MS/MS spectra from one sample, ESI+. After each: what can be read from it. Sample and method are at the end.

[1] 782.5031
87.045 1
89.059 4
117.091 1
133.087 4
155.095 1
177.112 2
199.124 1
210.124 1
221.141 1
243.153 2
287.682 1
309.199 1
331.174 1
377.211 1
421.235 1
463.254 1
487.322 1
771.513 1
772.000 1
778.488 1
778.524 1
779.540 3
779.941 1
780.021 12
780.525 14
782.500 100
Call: Low-mass fragments fit 117.091 C6H13O2+, 89.059 C4H9O2+. Often a marker: 89.059 (polyethylene glycol unit); isomers are possible. No formula scored well. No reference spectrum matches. Retention 7.3 min.

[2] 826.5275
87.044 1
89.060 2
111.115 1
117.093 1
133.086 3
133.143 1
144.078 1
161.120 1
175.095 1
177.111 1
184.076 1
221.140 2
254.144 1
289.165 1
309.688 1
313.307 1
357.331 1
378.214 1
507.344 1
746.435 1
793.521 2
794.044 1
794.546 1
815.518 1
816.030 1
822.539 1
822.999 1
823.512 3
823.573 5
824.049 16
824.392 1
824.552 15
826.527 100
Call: Low-mass fragments fit 89.060 C4H9O2+, 87.044 C4H7O2+. Often a marker: 89.060 (polyethylene glycol unit); isomers are possible. No formula scored well. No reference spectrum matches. Retention 7.3 min.

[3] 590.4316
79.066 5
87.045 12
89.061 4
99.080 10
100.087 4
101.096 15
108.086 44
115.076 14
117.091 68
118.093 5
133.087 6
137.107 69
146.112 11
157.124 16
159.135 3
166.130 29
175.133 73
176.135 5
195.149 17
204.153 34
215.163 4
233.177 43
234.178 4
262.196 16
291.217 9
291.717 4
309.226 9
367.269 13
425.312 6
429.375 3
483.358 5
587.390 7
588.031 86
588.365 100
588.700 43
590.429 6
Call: Low-mass fragments fit 115.076 C6H11O2+, 101.096 C6H13O+, 87.045 C4H7O2+. No formula scored well. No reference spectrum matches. Retention 7.3 min.
